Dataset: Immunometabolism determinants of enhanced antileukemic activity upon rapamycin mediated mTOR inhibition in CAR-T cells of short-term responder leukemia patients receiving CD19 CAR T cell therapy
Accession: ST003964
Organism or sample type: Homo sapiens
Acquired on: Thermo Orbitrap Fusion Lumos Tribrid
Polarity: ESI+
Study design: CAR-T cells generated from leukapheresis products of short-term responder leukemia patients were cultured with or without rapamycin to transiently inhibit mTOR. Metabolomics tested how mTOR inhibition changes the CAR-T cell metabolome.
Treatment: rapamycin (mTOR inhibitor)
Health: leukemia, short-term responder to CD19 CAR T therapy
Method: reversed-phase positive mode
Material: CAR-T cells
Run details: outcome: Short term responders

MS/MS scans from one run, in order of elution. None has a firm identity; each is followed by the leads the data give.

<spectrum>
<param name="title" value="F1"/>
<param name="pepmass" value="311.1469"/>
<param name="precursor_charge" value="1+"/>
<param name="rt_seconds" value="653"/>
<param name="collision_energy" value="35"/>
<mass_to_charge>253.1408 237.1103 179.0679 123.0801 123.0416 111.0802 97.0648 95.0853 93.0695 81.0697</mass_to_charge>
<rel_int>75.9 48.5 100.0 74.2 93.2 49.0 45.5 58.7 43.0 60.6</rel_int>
<ion>"C12H22NaO4+ loss of C2H2O2" "" "C8H12NaO3+ loss of C6H12O3" "C8H11O+ loss of C6H13NaO5" "C5H8NaO2+ loss of C9H16O4" "C7H11O+" "C6H9O+" "C7H11+" "C7H9+" "C6H9+"</ion>
</spectrum>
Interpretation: C14H24NaO6+; most likely C14H24O6 as [M+Na]+. No structure assigned. This scan alone may not settle the call. (p = 0.90)

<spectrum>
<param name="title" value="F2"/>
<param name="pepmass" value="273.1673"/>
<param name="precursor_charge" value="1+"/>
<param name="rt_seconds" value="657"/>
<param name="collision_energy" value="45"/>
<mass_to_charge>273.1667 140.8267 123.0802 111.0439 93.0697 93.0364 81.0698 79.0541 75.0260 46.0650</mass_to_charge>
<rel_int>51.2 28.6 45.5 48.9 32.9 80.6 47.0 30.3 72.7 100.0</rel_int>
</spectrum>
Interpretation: The ion is C12H26NaO5+. Another ion of the same compound would help confirm this. Some main peaks are unassigned, so the spectrum may be mixed.

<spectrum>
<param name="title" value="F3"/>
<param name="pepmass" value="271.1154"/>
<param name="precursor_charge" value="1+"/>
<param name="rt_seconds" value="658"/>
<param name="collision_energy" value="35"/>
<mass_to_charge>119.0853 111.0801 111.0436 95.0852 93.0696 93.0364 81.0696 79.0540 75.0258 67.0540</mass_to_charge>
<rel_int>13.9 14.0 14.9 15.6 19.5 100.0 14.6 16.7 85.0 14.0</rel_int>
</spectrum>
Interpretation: Low-mass fragments fit 119.0853 C9H11+, 111.0801 C7H11O+, 111.0436 C6H7O2+, 95.0852 C7H11+, 93.0696 C7H9+, 81.0696 C6H9+, 79.0540 C6H7+, 67.0540 C5H7+. Tentative formulas, best first: C17H19OS+ (score 0.28, explains 95%). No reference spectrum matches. The spectrum may be mixed.

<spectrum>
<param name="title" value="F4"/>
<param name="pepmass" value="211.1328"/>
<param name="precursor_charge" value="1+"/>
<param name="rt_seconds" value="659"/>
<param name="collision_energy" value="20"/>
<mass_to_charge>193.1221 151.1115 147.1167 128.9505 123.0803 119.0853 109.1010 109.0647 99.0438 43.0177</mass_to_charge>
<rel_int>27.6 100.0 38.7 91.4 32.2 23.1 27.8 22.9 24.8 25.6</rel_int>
<ion>"C12H17O2+ loss of H2O" "C10H15O+ loss of C2H4O2" "C11H15+ loss of CH2O2 + H2O" "" "C8H11O+ loss of C4H8O2" "C9H11+ loss of C3H8O3" "C8H13+ loss of C4H6O3" "C7H9O+ loss of C5H10O2" "C5H7O2+ loss of C7H12O" "C2H3O+ loss of C10H16O2"</ion>
</spectrum>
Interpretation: C12H19O3+; most likely C12H18O3 as [M+H]+. No structure assigned. (p = 0.81)

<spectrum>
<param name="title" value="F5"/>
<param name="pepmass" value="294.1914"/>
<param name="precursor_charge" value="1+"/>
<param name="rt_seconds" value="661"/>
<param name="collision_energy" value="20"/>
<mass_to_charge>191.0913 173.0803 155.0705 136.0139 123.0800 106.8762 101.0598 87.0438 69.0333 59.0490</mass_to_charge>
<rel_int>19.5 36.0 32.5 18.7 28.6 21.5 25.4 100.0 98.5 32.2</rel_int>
<ion>"C8H15O5+ loss of C5H13NO" "" "C8H11O3+ loss of C5H17NO3" "" "C8H11O+ loss of C5H17NO5" "" "C5H9O2+ loss of C8H19NO4" "C4H7O2+" "C4H5O+" "C3H7O+"</ion>
</spectrum>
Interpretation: Tentative composition C13H28NO6+. (p = 0.73)

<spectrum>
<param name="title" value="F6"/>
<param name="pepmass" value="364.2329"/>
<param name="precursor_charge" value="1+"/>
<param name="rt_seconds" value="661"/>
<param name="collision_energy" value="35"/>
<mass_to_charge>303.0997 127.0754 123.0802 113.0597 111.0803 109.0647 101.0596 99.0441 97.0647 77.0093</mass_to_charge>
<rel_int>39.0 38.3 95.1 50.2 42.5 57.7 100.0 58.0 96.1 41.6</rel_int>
<ion>"" "C7H11O2+" "C8H11O+" "C6H9O2+" "C7H11O+" "C7H9O+" "C5H9O2+" "C5H7O2+" "C6H9O+" ""</ion>
</spectrum>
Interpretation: Tentative composition C17H34NO7+. (p = 0.74)

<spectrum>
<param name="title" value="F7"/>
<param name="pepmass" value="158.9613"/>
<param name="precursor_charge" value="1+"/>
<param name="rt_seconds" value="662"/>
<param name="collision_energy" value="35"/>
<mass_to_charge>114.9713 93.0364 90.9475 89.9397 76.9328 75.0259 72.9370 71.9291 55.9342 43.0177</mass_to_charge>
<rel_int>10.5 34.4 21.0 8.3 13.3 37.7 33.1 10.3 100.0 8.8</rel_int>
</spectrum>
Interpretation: Reads as iron adduct ion (FeC3H5NO3+). (p = 0.97)

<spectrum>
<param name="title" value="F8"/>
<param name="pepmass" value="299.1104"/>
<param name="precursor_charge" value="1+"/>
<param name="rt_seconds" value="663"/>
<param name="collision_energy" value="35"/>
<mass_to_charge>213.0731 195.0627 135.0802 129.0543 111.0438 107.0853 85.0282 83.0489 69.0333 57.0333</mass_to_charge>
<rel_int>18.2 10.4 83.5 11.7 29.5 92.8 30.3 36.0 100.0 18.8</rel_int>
<ion>"C8H14NaO5+ loss of C4H6O2" "C8H12NaO4+ loss of C4H8O3" "C9H11O+ loss of C3H9NaO6" "C6H9O3+ loss of C6H11NaO4" "C6H7O2+ loss of C6H13NaO5" "C8H11+ loss of C4H9NaO7" "C4H5O2+" "C5H7O+" "C4H5O+" "C3H5O+"</ion>
</spectrum>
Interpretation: Tentatively 3R-[3R-(3R-Hydroxybutyryloxy)-butyryloxy)buteric acid, CC(O)CC(=O)OC(C)CC(=O)OC(C)CC(=O)O (C12H20O7, [M+Na]+). Another ion of the same compound would help confirm this. (p = 0.65)

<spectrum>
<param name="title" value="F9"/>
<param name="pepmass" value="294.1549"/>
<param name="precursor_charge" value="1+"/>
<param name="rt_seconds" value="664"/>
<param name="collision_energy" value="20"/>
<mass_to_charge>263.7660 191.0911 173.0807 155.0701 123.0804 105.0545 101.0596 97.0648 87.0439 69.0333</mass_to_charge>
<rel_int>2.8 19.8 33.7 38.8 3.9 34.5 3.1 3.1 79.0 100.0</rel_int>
<ion>"" "C8H15O5+ loss of C4H9NO2" "C8H13O4+ loss of C4H11NO3" "C8H11O3+ loss of C4H13NO4" "" "C4H9O3+ loss of C8H15NO4" "" "" "C4H7O2+" "C4H5O+"</ion>
</spectrum>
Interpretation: Likely 3R-[3R-(3R-Hydroxybutyryloxy)-butyryloxy)buteric acid, CC(O)CC(=O)OC(C)CC(=O)OC(C)CC(=O)O (C12H20O7, [M+NH4]+). (p = 0.70).
Chance of each structure for C12H20O7 [M+NH4]+: 3R-[3R-(3R-Hydroxybutyryloxy)-butyryloxy)buteric acid, CC(O)CC(=O)OC(C)CC(=O)OC(C)CC(=O)O, p=0.70; 2-[3-(4-hydroxybutanoyloxy)butanoyloxy]butanoic acid, CCC(OC(=O)CC(C)OC(=O)CCCO)C(=O)O, p=0.04; other, p=0.26

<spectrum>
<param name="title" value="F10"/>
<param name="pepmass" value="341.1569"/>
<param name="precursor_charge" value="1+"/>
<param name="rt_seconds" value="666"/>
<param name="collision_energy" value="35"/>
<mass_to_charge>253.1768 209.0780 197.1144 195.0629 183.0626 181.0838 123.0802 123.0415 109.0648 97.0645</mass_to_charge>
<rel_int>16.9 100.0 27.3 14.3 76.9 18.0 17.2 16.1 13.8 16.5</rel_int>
<ion>"C13H26NaO3+ loss of C2O4" "C9H14NaO4+ loss of C6H12O3" "C9H18NaO3+ loss of C6H8O4" "C8H12NaO4+ loss of C7H14O3" "C7H12NaO4+ loss of C8H14O3" "C8H14NaO3+ loss of C7H12O4" "C8H11O+" "C5H8NaO2+" "C7H9O+" "C6H9O+"</ion>
</spectrum>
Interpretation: C15H26NaO7+; most likely C15H26O7 as [M+Na]+. No structure assigned. This scan alone may not settle the call. (p = 0.74)

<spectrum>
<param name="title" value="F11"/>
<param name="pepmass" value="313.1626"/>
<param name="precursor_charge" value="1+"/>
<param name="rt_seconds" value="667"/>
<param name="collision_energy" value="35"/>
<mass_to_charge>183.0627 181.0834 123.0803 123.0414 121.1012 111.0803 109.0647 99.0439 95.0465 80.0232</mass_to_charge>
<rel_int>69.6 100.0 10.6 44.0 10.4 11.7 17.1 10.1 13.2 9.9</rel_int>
<ion>"C7H12NaO4+ loss of C7H14O2" "C8H14NaO3+ loss of C6H12O3" "C8H11O+ loss of C6H15NaO5" "C5H8NaO2+ loss of C9H18O4" "C9H13+ loss of C5H13NaO6" "C7H11O+" "C7H9O+" "C5H7O2+" "C4H8NaO+" ""</ion>
</spectrum>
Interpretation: C14H26NaO6+; most likely C14H26O6 as [M+Na]+. No structure assigned. This scan alone may not settle the call. (p = 0.83)

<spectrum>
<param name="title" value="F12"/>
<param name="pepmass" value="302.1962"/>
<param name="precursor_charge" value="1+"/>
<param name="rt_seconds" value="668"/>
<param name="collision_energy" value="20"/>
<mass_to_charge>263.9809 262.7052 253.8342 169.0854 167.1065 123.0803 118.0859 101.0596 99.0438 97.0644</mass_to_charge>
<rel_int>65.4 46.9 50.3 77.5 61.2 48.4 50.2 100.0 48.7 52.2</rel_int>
<ion>"" "" "" "C9H13O3+ loss of C6H15NO2" "C10H15O2+ loss of C5H13NO3" "C8H11O+ loss of C7H17NO4" "C5H12NO2+ loss of C10H16O3" "C5H9O2+" "C5H7O2+" "C6H9O+"</ion>
</spectrum>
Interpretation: Tentative composition C15H28NO5+. (p = 0.83)

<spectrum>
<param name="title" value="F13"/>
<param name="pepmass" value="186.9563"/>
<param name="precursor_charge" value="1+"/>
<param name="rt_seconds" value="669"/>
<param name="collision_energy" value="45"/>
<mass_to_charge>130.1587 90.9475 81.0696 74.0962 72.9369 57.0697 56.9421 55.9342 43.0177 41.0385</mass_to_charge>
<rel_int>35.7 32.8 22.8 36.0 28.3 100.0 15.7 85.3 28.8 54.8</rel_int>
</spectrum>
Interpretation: Reads as iron adduct ion (FeC4H5NO4+). (p = 0.89)

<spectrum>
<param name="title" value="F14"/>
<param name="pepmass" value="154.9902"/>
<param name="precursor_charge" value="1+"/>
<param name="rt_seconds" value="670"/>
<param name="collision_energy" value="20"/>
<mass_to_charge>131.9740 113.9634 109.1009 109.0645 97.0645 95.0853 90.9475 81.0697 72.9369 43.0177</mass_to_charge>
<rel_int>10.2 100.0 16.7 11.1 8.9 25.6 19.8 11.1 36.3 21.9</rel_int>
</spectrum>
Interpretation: Low-mass fragments fit 43.0177 C2H3O+. No formula scored well. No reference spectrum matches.

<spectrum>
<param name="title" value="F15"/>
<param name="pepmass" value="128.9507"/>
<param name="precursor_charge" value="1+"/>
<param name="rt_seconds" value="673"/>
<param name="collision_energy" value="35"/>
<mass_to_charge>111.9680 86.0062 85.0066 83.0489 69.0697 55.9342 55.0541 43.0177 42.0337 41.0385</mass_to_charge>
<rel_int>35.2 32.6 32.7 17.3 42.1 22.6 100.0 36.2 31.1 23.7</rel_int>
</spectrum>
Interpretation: No formula scored well. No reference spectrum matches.
